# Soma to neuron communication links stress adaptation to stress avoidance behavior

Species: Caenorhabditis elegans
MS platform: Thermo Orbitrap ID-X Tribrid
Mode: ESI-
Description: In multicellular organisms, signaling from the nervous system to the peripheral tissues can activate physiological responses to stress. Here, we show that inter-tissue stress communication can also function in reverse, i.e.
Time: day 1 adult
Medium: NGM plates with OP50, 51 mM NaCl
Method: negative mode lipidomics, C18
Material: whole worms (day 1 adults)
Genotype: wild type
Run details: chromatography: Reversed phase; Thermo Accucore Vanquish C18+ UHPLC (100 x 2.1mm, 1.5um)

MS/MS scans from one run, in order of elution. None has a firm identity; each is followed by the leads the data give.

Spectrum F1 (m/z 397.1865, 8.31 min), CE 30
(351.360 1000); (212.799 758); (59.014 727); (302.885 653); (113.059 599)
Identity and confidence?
Tentative composition C20H29O8-. Another ion of the same compound would help confirm this. The spectrum may be mixed.

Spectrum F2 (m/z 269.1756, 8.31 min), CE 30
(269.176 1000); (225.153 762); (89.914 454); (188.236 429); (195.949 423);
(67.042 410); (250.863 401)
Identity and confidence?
Tentative composition C15H25O4-. The spectrum may be mixed.

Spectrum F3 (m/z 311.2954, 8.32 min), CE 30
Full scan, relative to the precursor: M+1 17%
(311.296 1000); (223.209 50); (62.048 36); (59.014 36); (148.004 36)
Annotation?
Tentative composition C20H39O2-. This scan alone may not settle the call.

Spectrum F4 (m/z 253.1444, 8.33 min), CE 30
(209.155 1000) "C13H21O2- loss of CO2"; (104.749 168)
What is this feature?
Ion C14H21O4-, likely [M-H]- of C14H22O4; structure open. This scan alone may not settle the call. Confidence 0.74. The spectrum may be mixed.
Candidates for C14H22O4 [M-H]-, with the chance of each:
  C=C1C(=O)OC(CCCCCCCC)C1C(=O)O (0.23)
  4-methyl-2-octyl-5-oxo-2H-furan-3-carboxylic acid, CCCCCCCCC1OC(=O)C(C)=C1C(=O)O (0.04)
  other (0.73)

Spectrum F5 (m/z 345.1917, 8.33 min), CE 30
(59.014 1000) "C2H3O2-"; (57.035 214) "C3H5O-"; (87.009 197) "C3H3O3-"; (182.940 163)
What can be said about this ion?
Tentative composition C17H29O7-. Confidence 0.79. The spectrum may be mixed.

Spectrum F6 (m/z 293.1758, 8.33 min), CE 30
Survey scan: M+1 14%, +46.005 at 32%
(193.160 1000) "C13H21O-"; (249.186 818) "C16H25O2- loss of CO2"; (59.014 467) "C2H3O2-"; (293.174 437) "C17H25O4- precursor"; (270.263 358);
(257.861 332); (100.959 331)
Annotation?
Tentative composition C17H25O4-. Confidence 0.80.

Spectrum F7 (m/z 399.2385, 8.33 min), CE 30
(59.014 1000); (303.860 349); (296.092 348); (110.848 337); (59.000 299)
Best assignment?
Tentative composition C21H35O7-. The spectrum may be mixed.

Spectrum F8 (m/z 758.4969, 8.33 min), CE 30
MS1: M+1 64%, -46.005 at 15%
(279.233 1000) "C18H31O2-"; (241.218 389) "C15H29O2-"; (281.250 200); (303.232 166) "C20H31O2-"; (293.214 166);
(431.268 86)
Which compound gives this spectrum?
Tentative composition C40H73NO10P-. Confidence 0.59.

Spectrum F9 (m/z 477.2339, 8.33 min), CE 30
(59.014 1000) "C2H3O2-"; (113.061 303) "C6H9O2-"; (97.066 294) "C6H9O-"; (99.045 292) "C5H7O2-"; (57.034 253) "C3H5O-";
(229.269 208); (175.795 200); (184.163 186)
Which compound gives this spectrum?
Tentative composition C22H37O11-. Confidence 0.68. The spectrum may be mixed.

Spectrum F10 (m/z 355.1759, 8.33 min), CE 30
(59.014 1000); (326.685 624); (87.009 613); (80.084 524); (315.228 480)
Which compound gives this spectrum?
Tentative composition C18H27O7-. This scan alone may not settle the call. The spectrum may be mixed.

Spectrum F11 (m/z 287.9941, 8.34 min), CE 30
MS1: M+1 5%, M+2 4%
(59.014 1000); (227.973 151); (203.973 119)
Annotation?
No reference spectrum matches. Ranked ion formulas (unconfirmed): C8H8N3O5P2- 0.63; C6H11NO8PS- 0.32. If right, neutral C8H9N3O5P2, [M-H]-. Under C8H8N3O5P2-: peaks explained: 227.973 C6H4N3O3P2-, 203.973 C4H4N3O3P2-, 59.014 C2H3O2-. Neutral losses: C2H4O2 to 227.973.

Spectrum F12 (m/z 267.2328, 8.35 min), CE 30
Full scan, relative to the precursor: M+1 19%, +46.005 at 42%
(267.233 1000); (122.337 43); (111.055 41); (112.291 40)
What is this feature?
The ion is C17H31O2-. Possibly formed in the source.

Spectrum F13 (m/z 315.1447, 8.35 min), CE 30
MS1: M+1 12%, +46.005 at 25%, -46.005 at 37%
(59.014 1000) "C2H3O2-"; (315.144 175) "C15H23O7- precursor"; (87.009 144) "C3H3O3-"; (113.061 140) "C6H9O2-"; (295.116 109);
(268.188 106); (81.034 100) "C5H5O-"
Which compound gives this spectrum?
Tentative composition C15H23O7-. This scan alone may not settle the call. Confidence 0.84.

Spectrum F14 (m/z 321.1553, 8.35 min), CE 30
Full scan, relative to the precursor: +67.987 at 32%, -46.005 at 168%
(59.014 1000) "C2H3O2-"; (113.061 528) "C6H9O2-"; (76.122 378); (73.938 300); (68.311 253)
Identity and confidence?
The ion is C14H25O8-. Confidence 0.92.

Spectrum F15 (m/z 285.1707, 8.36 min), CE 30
(59.014 1000) "C2H3O2-"; (285.172 488) "C15H25O5- precursor"; (87.009 266) "C3H3O3-"; (275.983 255); (96.125 253);
(73.030 249) "C3H5O2-"; (274.007 216)
What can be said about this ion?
Tentative composition C15H25O5-. This scan alone may not settle the call. Confidence 0.89. The spectrum may be mixed.

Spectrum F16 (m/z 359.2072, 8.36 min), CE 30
(59.014 1000) "C2H3O2-"; (97.067 144) "C6H9O-"; (80.427 135); (163.379 104); (87.009 103) "C3H3O3-"
Annotation?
The ion is C18H31O7-. Confidence 0.98. The spectrum may be mixed.

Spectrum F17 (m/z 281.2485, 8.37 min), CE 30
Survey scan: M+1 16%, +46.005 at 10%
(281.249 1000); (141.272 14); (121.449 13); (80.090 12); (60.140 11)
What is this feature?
Tentative composition C18H33O2-. This scan alone may not settle the call.

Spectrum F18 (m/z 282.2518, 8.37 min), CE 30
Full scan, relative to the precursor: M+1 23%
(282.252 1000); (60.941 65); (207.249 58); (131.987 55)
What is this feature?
Tentative composition C18H33O2-. What was isolated is the M+1 isotope of that ion.

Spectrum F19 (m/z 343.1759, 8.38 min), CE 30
(59.014 1000) "C2H3O2-"; (87.009 366) "C3H3O3-"; (68.965 274); (185.792 239); (87.046 239) "C4H7O2-";
(151.186 202)
What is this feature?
Tentative composition C17H27O7-. Confidence 0.85. The spectrum may be mixed.

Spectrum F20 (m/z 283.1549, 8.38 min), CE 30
(283.155 1000) "C15H23O5- precursor"; (99.045 950) "C5H7O2-"; (59.014 875) "C2H3O2-"; (239.201 875); (216.173 538);
(83.050 484) "C5H7O-"; (68.901 463)
Annotation?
Tentative composition C15H23O5-. Confidence 0.69. The spectrum may be mixed.

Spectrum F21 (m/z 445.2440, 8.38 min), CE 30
(59.014 1000) "C2H3O2-"; (99.045 276) "C5H7O2-"; (427.972 247); (389.343 213); (205.887 190);
(351.973 181); (264.118 179); (130.132 170)
Identity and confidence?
Tentative composition C22H37O9-. This scan alone may not settle the call. Confidence 0.83. The spectrum may be mixed.

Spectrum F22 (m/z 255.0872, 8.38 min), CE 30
(255.086 1000) "C12H15O6- precursor"; (97.066 797) "C6H9O-"; (239.302 676)
What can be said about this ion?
The ion is C12H15O6-. This scan alone may not settle the call. Confidence 0.93. The spectrum may be mixed.
